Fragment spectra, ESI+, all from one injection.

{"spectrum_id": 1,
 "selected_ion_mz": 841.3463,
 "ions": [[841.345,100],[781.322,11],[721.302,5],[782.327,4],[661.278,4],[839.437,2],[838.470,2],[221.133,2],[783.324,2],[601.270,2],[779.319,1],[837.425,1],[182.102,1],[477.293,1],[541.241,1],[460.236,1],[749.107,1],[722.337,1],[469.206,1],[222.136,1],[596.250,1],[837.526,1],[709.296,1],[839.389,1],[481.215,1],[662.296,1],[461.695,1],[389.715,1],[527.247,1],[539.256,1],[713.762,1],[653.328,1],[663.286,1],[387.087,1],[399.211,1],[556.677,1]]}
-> Losses from the precursor: C2H4O2 to 781.322, C6H12O6 to 661.278. No formula scored well. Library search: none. RT = 235 s

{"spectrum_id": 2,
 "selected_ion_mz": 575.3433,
 "ions": [[227.125,100,"C12H19O4+"],[387.239,94,"C20H35O7+"],[415.231,83,"C21H35O8+"],[337.102,57],[557.331,51,"C29H49O10+ (H2O lost)"],[245.136,49,"C12H21O5+"],[539.325,45],[369.226,44,"C20H33O6+"],[189.113,35,"C9H17O4+"],[573.309,30],[388.239,21],[555.345,20],[397.225,19],[540.320,17],[171.099,17,"C9H15O3+"],[365.140,17,"C15H25O10+"],[293.210,16,"C18H29O3+"],[537.345,16],[261.111,15,"C15H17O4+"],[558.334,14],[403.213,12,"C16H35O11+"],[370.230,11],[125.095,11,"C8H13O+"],[228.133,10],[399.231,10],[416.233,10],[251.162,10,"C15H23O3+"],[401.192,9],[209.151,9,"C13H21O2+"],[541.337,9],[455.269,8],[366.137,8],[429.245,8,"C22H37O8+"],[437.256,8],[438.251,8],[222.139,8]]}
-> Ion formula probably C29H51O11+. RT = 235 s

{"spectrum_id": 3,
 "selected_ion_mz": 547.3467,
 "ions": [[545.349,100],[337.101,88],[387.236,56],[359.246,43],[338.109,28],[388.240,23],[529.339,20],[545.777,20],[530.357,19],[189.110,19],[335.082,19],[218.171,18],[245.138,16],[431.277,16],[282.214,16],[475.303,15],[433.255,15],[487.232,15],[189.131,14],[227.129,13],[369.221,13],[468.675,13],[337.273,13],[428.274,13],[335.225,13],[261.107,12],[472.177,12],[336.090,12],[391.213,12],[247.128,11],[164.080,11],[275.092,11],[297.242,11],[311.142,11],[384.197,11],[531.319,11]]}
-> Ion formula probably C28H51O10+. A better scan would help confirm this. RT = 232 s

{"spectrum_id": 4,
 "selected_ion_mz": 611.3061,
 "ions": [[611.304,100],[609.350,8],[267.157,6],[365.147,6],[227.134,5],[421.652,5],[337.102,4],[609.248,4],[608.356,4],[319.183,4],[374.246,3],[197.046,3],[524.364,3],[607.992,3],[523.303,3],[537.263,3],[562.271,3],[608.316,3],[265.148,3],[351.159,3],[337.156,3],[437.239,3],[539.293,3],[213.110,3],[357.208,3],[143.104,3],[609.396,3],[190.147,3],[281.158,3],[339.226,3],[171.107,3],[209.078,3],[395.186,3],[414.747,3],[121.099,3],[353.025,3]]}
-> The ion is C29H48NaO12+. This ion alone may not settle the call. RT = 232 s

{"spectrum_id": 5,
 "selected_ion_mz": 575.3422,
 "ions": [[387.237,100,"C20H35O7+"],[557.332,77,"C29H49O10+ (H2O lost)"],[415.232,70,"C21H35O8+"],[227.127,62,"C12H19O4+"],[369.226,59,"C20H33O6+"],[245.136,40,"C12H21O5+"],[539.323,39,"C29H47O9+ (2 H2O lost)"],[171.100,25,"C9H15O3+"],[388.240,25],[558.338,22],[189.110,21,"C9H17O4+"],[370.231,20],[337.107,18],[397.220,16,"C21H33O7+"],[416.238,15],[540.326,13],[399.239,12,"C21H35O7+"],[228.129,9],[261.111,8,"C15H17O4+"],[229.139,8],[389.240,8],[125.092,7],[559.337,7],[246.137,7],[555.346,7],[313.206,6],[365.135,6],[573.296,5],[398.221,5],[190.115,5],[295.198,4],[314.202,4],[338.102,4],[97.095,4],[293.212,4],[401.243,4]]}
-> Ion formula probably C29H51O11+. RT = 234 s

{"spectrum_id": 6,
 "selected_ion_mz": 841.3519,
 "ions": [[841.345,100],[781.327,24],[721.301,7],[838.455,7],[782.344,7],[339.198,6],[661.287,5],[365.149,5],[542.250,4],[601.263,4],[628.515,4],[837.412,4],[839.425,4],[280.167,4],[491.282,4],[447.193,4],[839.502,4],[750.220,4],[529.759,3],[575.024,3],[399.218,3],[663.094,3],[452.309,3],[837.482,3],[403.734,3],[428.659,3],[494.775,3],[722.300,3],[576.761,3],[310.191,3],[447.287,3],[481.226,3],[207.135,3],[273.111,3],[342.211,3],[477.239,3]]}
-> Losses from the precursor: C2H4O2 to 781.327, C6H12O6 to 661.287. No formula scored well. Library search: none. RT = 233 s

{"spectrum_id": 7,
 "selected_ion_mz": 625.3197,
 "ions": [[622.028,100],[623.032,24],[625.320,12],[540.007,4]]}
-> Ion formula probably C30H50NaO12+. This ion alone may not settle the call. Some main peaks are unassigned, so the spectrum may be mixed. RT = 238 s

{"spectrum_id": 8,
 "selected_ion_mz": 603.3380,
 "ions": [[415.234,100,"C21H35O8+"],[397.222,55,"C21H33O7+"],[227.127,52,"C12H19O4+"],[585.327,49,"C30H49O11+ (H2O lost)"],[567.317,39,"C30H47O10+ (2 H2O lost)"],[416.236,22],[586.328,17],[398.228,13],[568.322,12],[189.111,9,"C9H17O4+"],[171.100,7,"C9H15O3+"],[228.129,7],[417.237,5],[379.209,5,"C21H31O6+"],[245.139,4,"C12H21O5+"],[549.307,4],[569.320,3]]}
-> Ion formula probably C30H51O12+. RT = 237 s

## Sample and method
Source: Homo sapiens
Acquired on: maXis
Material: skin
Clinical group: healthy
Dataset: DrugMetabolism
Keywords: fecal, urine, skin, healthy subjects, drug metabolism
